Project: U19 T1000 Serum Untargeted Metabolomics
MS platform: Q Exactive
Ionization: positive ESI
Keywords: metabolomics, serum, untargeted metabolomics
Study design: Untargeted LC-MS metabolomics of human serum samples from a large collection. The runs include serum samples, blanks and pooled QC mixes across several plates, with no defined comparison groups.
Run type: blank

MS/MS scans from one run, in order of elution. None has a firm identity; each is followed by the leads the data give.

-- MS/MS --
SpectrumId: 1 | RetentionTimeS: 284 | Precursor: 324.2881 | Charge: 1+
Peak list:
mz=57.0703, intensity=4, label=C4H9+
mz=69.0703, intensity=1, label=C5H9+
mz=71.0858, intensity=5, label=C5H11+
mz=80.9481, intensity=1
mz=81.0700, intensity=3, label=C6H9+
mz=89.0598, intensity=11
mz=93.0700, intensity=1, label=C7H9+
mz=95.0855, intensity=3, label=C7H11+
mz=109.1012, intensity=1, label=C8H13+
mz=112.0758, intensity=1
mz=121.1013, intensity=3, label=C9H13+
mz=123.0806, intensity=2
mz=123.1172, intensity=1, label=C9H15+
mz=133.0862, intensity=4
mz=135.1172, intensity=2, label=C10H15+
mz=137.1328, intensity=2, label=C10H17+
mz=177.1117, intensity=2
mz=195.1232, intensity=3
mz=199.1695, intensity=2, label=C12H23O2+
mz=200.1732, intensity=3
mz=207.1020, intensity=4
mz=235.0965, intensity=4
mz=239.1765, intensity=1
mz=251.1637, intensity=2
mz=253.1069, intensity=3
mz=283.2379, intensity=6
mz=307.2481, intensity=3
mz=324.2874, intensity=100, label=precursor
Interpretation: Tentative composition C18H39NNaO2+. Another ion of the same compound would help confirm this.

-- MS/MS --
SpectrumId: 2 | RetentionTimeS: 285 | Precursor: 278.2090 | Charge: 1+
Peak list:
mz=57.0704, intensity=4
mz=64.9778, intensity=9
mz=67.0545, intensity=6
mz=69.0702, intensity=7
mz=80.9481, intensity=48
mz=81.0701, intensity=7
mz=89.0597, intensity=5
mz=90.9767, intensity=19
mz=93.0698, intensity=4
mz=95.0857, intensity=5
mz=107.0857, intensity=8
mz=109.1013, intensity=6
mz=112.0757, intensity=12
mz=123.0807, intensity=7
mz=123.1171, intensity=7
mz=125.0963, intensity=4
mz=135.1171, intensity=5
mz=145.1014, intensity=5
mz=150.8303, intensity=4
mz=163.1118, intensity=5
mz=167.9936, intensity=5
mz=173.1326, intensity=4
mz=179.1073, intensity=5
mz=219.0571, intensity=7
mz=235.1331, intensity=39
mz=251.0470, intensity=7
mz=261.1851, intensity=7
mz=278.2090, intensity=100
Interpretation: Composition C15H29NNaO2+; not identified further. Another ion of the same compound would help confirm this.

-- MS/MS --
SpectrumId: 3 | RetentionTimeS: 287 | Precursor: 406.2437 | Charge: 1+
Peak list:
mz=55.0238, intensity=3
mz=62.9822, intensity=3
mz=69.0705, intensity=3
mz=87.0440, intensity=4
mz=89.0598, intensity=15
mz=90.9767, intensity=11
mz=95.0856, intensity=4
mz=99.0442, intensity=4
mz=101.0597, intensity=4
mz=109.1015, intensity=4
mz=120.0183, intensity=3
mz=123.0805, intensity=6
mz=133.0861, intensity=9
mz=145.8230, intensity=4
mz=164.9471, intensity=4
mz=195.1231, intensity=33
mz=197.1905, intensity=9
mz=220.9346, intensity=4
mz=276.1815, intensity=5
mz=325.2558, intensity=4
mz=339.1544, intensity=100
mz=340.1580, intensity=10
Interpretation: Tentative composition C19H36NO8+. A better scan would help confirm this. Some main peaks are unassigned, so the spectrum may be mixed.

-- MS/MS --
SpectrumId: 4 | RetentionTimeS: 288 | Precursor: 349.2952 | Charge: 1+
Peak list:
mz=55.0547, intensity=10, label=C4H7+
mz=57.0704, intensity=20, label=C4H9+
mz=69.0702, intensity=36, label=C5H9+
mz=71.0857, intensity=14, label=C5H11+
mz=81.0700, intensity=7, label=C6H9+
mz=83.0857, intensity=23, label=C6H11+
mz=85.1012, intensity=10, label=C6H13+
mz=89.0598, intensity=90
mz=90.9766, intensity=38
mz=91.0541, intensity=9, label=C7H7+
mz=95.0855, intensity=9, label=C7H11+
mz=97.1013, intensity=45, label=C7H13+
mz=105.0700, intensity=27, label=C8H9+
mz=107.0704, intensity=31, label=C4H11O3+
mz=109.1015, intensity=12, label=C8H13+
mz=111.1169, intensity=30, label=C8H15+
mz=119.0856, intensity=11, label=C9H11+
mz=125.1330, intensity=9, label=C9H17+
mz=127.8279, intensity=7
mz=133.0861, intensity=12
mz=135.1176, intensity=8, label=C10H15+
mz=151.0967, intensity=90, label=C6H15O4+
mz=167.8441, intensity=7
mz=199.1697, intensity=11
mz=215.7828, intensity=8
mz=228.1309, intensity=10
mz=282.9055, intensity=8
mz=310.2349, intensity=100
Interpretation: C19H41O5+; most likely C19H40O5 as [M+H]+. No structure assigned.

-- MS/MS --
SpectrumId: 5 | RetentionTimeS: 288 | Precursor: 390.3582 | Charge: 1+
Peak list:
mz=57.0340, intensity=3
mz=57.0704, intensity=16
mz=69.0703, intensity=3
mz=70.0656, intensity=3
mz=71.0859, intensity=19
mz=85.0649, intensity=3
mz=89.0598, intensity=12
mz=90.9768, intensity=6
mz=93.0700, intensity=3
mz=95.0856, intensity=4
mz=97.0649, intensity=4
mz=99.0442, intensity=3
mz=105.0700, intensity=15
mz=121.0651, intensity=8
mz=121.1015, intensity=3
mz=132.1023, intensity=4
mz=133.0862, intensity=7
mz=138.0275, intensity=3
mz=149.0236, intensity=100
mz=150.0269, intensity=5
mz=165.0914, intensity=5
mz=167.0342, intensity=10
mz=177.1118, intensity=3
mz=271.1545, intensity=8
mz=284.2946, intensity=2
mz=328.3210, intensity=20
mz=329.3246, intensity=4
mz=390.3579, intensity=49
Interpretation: Composition C22H48NO4+; not identified further.

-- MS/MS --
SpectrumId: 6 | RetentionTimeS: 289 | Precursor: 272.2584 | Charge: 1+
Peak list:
mz=55.0547, intensity=17, label=C4H7+
mz=57.0704, intensity=24, label=C4H9+
mz=67.0547, intensity=18, label=C5H7+
mz=69.0702, intensity=16, label=C5H9+
mz=71.0494, intensity=17, label=C4H7O+
mz=81.0700, intensity=30, label=C6H9+
mz=83.0857, intensity=22, label=C6H11+
mz=85.0650, intensity=17, label=C5H9O+
mz=90.9767, intensity=100
mz=95.0856, intensity=47, label=C7H11+
mz=97.1012, intensity=23, label=C7H13+
mz=99.0805, intensity=18, label=C6H11O+
mz=107.0856, intensity=13, label=C8H11+
mz=109.1014, intensity=46, label=C8H13+
mz=113.0963, intensity=13, label=C7H13O+
mz=119.0860, intensity=12, label=C9H11+
mz=121.1015, intensity=23, label=C9H13+
mz=123.1171, intensity=20, label=C9H15+
mz=127.1121, intensity=16, label=C8H15O+
mz=135.1171, intensity=16, label=C10H15+
mz=137.1329, intensity=14, label=C10H17+
mz=161.1327, intensity=15
mz=201.1642, intensity=21
mz=237.1851, intensity=85
mz=238.1882, intensity=23
mz=254.2481, intensity=18, label=C16H32NO+ (loss of H2O)
mz=255.1960, intensity=37
mz=272.2587, intensity=12, label=precursor
Interpretation: C16H34NO2+; most likely C16H30O2 as [M+NH4]+. No structure assigned. A better scan would help confirm this.

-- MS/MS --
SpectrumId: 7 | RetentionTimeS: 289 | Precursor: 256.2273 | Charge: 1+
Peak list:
mz=55.0548, intensity=11, label=C4H7+
mz=57.0704, intensity=11, label=C4H9+
mz=67.0547, intensity=20, label=C5H7+
mz=69.0703, intensity=30, label=C5H9+
mz=81.0701, intensity=29, label=C6H9+
mz=83.0857, intensity=24, label=C6H11+
mz=93.0700, intensity=8, label=C7H9+
mz=95.0856, intensity=46, label=C7H11+
mz=97.1013, intensity=27, label=C7H13+
mz=107.0856, intensity=11, label=C8H11+
mz=109.1014, intensity=28, label=C8H13+
mz=111.1170, intensity=12, label=C8H15+
mz=119.0857, intensity=7, label=C9H11+
mz=121.1015, intensity=18, label=C9H13+
mz=123.1170, intensity=14, label=C9H15+
mz=133.1014, intensity=8, label=C10H13+
mz=135.1171, intensity=8, label=C10H15+
mz=137.1328, intensity=9, label=C10H17+
mz=139.1121, intensity=7, label=C9H15O+
mz=147.1172, intensity=9
mz=161.1324, intensity=7, label=C12H17+ (loss of C3H13NO2)
mz=203.1797, intensity=19, label=C15H23+ (loss of 2 H2O + NH3)
mz=211.0577, intensity=12
mz=221.1900, intensity=9, label=C15H25O+ (loss of H2O + NH3)
mz=225.0736, intensity=10
mz=240.0969, intensity=100
mz=241.1002, intensity=15
mz=256.2275, intensity=9, label=precursor
Interpretation: C15H30NO2+; most likely C15H26O2 as [M+NH4]+. No structure assigned.

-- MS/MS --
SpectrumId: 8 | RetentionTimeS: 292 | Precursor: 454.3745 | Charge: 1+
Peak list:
mz=55.0548, intensity=4, label=C4H7+
mz=57.0704, intensity=7, label=C4H9+
mz=69.0703, intensity=16, label=C5H9+
mz=71.0859, intensity=4
mz=81.0702, intensity=2
mz=83.0857, intensity=9, label=C6H11+
mz=85.1013, intensity=4
mz=89.0598, intensity=94, label=C4H9O2+
mz=90.0633, intensity=3
mz=90.9768, intensity=3
mz=91.8912, intensity=3
mz=95.0857, intensity=3
mz=97.1014, intensity=16, label=C7H13+
mz=106.0664, intensity=2
mz=107.0704, intensity=6, label=C4H11O3+
mz=109.1015, intensity=4
mz=111.1172, intensity=9, label=C8H15+
mz=123.0808, intensity=3
mz=125.1328, intensity=6, label=C9H17+
mz=133.0863, intensity=77, label=C6H13O3+
mz=134.0896, intensity=4
mz=151.0967, intensity=6, label=C6H15O4+
mz=177.1127, intensity=12, label=C8H17O4+
mz=191.1701, intensity=3
mz=195.1235, intensity=8, label=C8H19O5+
mz=239.1492, intensity=100, label=C10H23O6+
mz=240.1527, intensity=12
mz=349.3524, intensity=2
Interpretation: Tentatively CCCCCCCCCCCOCCOCCOCCOCCOCCOCCO or a related isomer (C23H48O7, [M+NH4]+).
